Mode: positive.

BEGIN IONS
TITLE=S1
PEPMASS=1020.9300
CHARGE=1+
675.6595 100 C45H87O3+
1004.0450 44
663.7370 31 C46H95O+
1003.3416 16
719.8007 10 C50H103O+
721.7197 10 C51H93O+
738.7242 9
733.7940 6
688.7645 5 C48H98N+
935.5906 4
END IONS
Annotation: Ion formula probably C67H122NO5+. This ion alone may not settle the call. tR 73.9 min.

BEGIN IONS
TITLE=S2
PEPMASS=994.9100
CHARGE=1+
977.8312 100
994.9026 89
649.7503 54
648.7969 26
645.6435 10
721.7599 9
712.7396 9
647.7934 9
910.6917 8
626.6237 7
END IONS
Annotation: Ion formula probably C65H120NO5+. This ion alone may not settle the call. tR 72.5 min.

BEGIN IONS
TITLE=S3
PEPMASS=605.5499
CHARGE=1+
265.1924 100 C20H25+
267.1994 44
321.2300 25
247.1890 23 C13H27O4+
531.5411 23
293.2714 13
341.3321 12
266.2583 9
349.3100 8 C23H41O2+
135.0595 8
END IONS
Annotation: Likely formula C39H74O5 ([M+H-H2O]+, ion C39H73O4+). Likely class: Glycerolipids. A better scan would help confirm this. tR 73.1 min.

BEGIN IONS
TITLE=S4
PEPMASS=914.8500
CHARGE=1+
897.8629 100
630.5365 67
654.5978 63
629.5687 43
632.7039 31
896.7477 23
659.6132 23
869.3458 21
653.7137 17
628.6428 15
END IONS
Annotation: Ion formula probably C59H112NO5+. This ion alone may not settle the call. tR 72.1 min.

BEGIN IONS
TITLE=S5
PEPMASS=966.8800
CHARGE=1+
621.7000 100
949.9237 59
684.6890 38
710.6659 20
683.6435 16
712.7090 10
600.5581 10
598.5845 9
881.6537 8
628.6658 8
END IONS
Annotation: Ion formula probably C61H117NNaO5+. This ion alone may not settle the call. tR 72.9 min.

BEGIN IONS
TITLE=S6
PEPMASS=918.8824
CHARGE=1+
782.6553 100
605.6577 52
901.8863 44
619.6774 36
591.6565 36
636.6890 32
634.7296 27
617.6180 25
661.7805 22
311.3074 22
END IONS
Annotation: Ion formula probably C59H116NO5+. tR 73.0 min.

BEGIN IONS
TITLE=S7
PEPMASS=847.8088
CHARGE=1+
591.6119 100 C40H79O2+
563.5653 51
565.5789 25
579.6257 13
619.7094 6 C44H91+
830.7395 5
577.5825 4
592.6346 3
662.7267 3
535.6456 3
END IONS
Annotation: Ion formula probably C55H107O5+. tR 72.6 min.

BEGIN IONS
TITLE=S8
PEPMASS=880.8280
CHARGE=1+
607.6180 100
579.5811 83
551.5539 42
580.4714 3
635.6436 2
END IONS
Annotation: Ion formula probably C55H110NO6+. tR 72.7 min.

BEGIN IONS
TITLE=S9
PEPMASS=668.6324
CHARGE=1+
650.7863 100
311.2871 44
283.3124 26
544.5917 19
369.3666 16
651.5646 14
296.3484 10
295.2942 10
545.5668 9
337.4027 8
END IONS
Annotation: Ion formula probably C45H82NO2+. A better scan would help confirm this. Some main peaks are unassigned, so the spectrum may be mixed. tR 72.0 min.

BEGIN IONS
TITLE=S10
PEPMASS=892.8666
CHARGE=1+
619.6380 100 C42H83O2+
875.8586 71
591.5693 33 C39H75O3+
647.7185 32
761.6796 28
593.6417 22
605.7039 13
565.6304 11 C39H81O+
577.4890 10
605.0994 9
END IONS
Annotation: Ion formula probably C57H114NO5+. A better scan would help confirm this. tR 73.4 min.

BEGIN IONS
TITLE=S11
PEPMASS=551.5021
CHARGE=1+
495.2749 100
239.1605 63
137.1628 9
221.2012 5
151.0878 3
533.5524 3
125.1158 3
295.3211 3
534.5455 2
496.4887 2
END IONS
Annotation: Ion formula C35H67O4+; adduct and structure open. A better scan would help confirm this. tR 73.5 min.

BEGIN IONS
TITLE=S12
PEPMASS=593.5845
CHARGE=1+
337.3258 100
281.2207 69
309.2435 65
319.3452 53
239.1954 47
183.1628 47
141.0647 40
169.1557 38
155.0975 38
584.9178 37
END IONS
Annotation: Ion formula probably C39H77O3+. A better scan would help confirm this. Some main peaks are unassigned, so the spectrum may be mixed. tR 73.7 min.

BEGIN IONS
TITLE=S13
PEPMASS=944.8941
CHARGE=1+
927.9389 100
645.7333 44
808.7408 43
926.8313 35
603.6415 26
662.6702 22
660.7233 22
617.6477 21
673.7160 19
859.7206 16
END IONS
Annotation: Ion formula probably C61H118NO5+. A better scan would help confirm this. tR 73.0 min.

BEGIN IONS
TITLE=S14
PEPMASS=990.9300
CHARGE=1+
691.6678 100
690.6721 79 C45H88NO3+
689.6729 56 C46H89O3+
973.9438 52
606.5915 39
717.6757 36 C47H89O4+
578.5327 36
607.5634 31 C39H75O4+
688.6447 30 C41H86NO6+
605.5674 29
END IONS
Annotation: Ion formula probably C63H124NO6+. Likely class: Glycerolipids. tR 73.5 min.

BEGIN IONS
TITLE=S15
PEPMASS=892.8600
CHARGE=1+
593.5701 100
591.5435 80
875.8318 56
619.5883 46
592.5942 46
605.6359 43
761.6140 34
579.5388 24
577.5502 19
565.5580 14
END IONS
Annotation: Ion formula probably C57H114NO5+. A better scan would help confirm this. tR 72.2 min.

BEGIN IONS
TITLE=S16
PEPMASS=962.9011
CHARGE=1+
689.6866 100 C46H89O3+
577.5488 80 C38H73O3+
663.6667 70 C44H87O3+
661.6486 25 C44H85O3+
579.5598 19
551.5368 18 C36H71O3+
945.9306 15
717.7158 7 C48H93O3+
635.6323 5 C42H83O3+
549.5823 5
END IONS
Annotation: Ion formula probably C61H120NO6+. tR 73.8 min.

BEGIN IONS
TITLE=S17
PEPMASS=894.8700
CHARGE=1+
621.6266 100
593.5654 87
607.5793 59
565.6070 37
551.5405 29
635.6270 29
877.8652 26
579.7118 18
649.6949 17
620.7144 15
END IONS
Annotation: Ion formula probably C57H114NO5+. The selected precursor is its M+2 isotope peak. tR 73.5 min.

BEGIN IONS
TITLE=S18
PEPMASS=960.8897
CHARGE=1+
577.5399 100
661.6449 90 C44H85O3+
687.6647 83 C46H87O3+
943.9160 36
605.5780 20
659.6368 15 C44H83O3+
633.6188 14 C42H81O3+
549.5264 6 C36H69O3+
715.7023 5 C48H91O3+
662.3900 3
END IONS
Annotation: Ion formula C61H118NO6+; adduct and structure open. Likely class: Glycerolipids. A better scan would help confirm this. tR 72.3 min.

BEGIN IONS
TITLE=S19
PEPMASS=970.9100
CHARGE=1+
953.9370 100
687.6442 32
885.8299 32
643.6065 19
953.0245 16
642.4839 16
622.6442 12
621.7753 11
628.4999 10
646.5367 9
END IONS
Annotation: Ion formula probably C63H120NO5+. tR 73.2 min.

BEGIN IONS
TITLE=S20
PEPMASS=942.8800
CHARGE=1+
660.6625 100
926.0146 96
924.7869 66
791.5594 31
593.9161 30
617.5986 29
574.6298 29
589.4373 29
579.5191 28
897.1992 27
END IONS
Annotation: Ion formula probably C61H116NO5+. This ion alone may not settle the call. tR 73.3 min.

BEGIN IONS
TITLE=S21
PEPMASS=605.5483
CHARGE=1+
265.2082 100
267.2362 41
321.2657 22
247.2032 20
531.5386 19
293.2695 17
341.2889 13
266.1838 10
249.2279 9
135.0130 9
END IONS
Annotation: Ion formula C39H73O4+; adduct and structure open. A better scan would help confirm this. tR 72.0 min.

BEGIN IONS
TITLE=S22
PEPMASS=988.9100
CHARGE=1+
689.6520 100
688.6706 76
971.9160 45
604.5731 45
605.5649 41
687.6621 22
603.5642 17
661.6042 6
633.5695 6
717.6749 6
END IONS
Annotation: Ion formula C63H120NO6+; adduct and structure open. The selected precursor is its M+2 isotope peak. tR 72.3 min.

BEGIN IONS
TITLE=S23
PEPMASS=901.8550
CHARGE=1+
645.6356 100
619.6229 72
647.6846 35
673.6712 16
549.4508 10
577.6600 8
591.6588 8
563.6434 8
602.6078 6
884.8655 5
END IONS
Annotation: Ion formula probably C59H113O5+. A better scan would help confirm this. tR 73.3 min.

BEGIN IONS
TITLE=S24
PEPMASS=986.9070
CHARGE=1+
687.6523 100 C42H87O6+
603.5609 54 C36H75O6+
969.9241 27
659.6348 10 C44H83O3+
631.5994 9 C42H79O3+
715.6840 2
575.5336 2
END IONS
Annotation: Ion formula probably C63H120NO6+. tR 72.2 min.

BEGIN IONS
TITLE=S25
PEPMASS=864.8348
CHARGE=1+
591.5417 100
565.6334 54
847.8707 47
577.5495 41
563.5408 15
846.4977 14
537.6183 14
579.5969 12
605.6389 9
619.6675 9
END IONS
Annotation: Ion formula probably C55H110NO5+. Some main peaks are unassigned, so the spectrum may be mixed. tR 72.3 min.

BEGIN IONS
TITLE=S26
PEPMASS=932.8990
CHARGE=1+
633.6006 100
605.5669 71
631.6058 66 C42H79O3+
915.8781 51 C60H115O5+ (NH3 lost)
577.6331 43 C40H81O+
659.7180 37
603.6923 23
673.6581 21
632.6647 13 C43H86NO+
287.0179 11
END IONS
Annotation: Ion formula probably C60H118NO5+. A better scan would help confirm this. tR 73.7 min.
Candidates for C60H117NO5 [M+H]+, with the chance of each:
- CCCCCCCCC=CCCCCCCCCCCCC(=O)OCCCCCCCCCCCCCCCCCCCCCC(=O)NC(CO)C(O)CCCCCCCCCCCCC 0.03
- CCCCCCCCC=CCCCCCCCCCCCC(=O)OCCCCCCCCCCCCCCCCCCCCCCC(=O)NC(CO)C(O)CCCCCCCCCCCC 0.03
- CCCCCCCCC=CCCCCCCCCCCCC(=O)OCCCCCCCCCCCCCCCCCCCCCCCC(=O)NC(CO)C(O)CCCCCCCCCCC 0.03
- CCCCCCCCCCCCCCCCCCCCC(=O)OCCCCCCC=CCCCCCCCCCC(=O)NC(CO)C(O)CCCCCCCCCCCCCCCCCC 0.03
- CCCCCCCCCCCCCCCCCCCCCC(=O)OCCCCCCCCC=CCCCCCC(=O)NC(CO)C(O)CCCCCCCCCCCCCCCCCCC 0.03
- none of these 0.85

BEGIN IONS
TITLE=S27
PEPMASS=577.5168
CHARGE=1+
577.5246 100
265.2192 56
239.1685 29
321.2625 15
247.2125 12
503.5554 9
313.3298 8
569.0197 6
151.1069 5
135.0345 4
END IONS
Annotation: Ion formula probably C37H69O4+. A better scan would help confirm this. Some main peaks are unassigned, so the spectrum may be mixed. tR 73.0 min.

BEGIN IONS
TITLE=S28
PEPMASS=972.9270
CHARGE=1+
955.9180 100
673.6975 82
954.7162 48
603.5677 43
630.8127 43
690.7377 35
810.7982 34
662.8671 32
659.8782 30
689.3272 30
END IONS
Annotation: Ion formula probably C63H122NO5+. tR 73.9 min.

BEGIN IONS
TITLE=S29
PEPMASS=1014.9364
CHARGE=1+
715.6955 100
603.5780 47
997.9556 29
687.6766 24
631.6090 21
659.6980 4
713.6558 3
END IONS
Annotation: Ion formula probably C65H124NO6+. A better scan would help confirm this. tR 73.3 min.

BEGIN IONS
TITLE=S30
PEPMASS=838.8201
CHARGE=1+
565.5599 100 C37H73O3+
653.5927 53
551.5961 30
779.7526 15 C50H99O5+ (C3H9N lost)
820.7845 11
821.7299 10
780.6858 10
593.6882 9
658.7429 9
537.5361 8
END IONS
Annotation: Ion formula C53H108NO5+; adduct and structure open. A better scan would help confirm this. tR 73.1 min.

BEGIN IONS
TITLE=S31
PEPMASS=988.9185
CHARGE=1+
689.6649 100
577.5490 71 C38H73O3+
605.5886 70 C40H77O3+
715.7001 66 C48H91O3+
687.6609 48 C46H87O3+
971.9552 37
661.6448 26 C44H85O3+
603.5257 6
633.5988 5
690.4327 4
END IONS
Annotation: Ion formula probably C63H122NO6+. tR 73.4 min.

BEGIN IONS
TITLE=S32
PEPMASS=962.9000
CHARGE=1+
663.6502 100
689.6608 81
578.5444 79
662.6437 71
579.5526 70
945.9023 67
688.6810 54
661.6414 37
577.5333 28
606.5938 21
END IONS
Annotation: Ion formula probably C61H118NO6+. The selected precursor is its M+2 isotope peak. tR 72.4 min.

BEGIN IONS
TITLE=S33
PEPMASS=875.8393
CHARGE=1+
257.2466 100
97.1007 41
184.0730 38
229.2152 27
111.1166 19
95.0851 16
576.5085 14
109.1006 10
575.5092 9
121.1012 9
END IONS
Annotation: Small ions: 111.1166 C8H15+, 97.1007 C7H13+. No confident formula. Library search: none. tR 73.6 min.

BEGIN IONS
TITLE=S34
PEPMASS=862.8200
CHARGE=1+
577.5139 100 C37H69O4+
563.5441 73 C37H71O3+
589.5899 41 C40H77O2+
845.7756 38
591.6448 31 C41H83O+
605.6631 24 C42H85O+
575.5300 17
844.7147 15
565.6201 15
235.9818 13
END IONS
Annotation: Ion formula probably C55H108NO5+. tR 72.1 min.

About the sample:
Sample origin: Homo sapiens
Acquired on: LTQ Orbitrap Velos
Preparation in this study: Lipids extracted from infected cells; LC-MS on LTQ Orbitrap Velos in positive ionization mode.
Dose: MOI 5
Method: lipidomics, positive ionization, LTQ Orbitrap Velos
Time: 60 h post-infection
Strain: 2B4
Treatment: mock infection
Material: cells
Dataset: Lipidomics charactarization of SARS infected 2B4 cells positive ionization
Tags: proteomics
Accession: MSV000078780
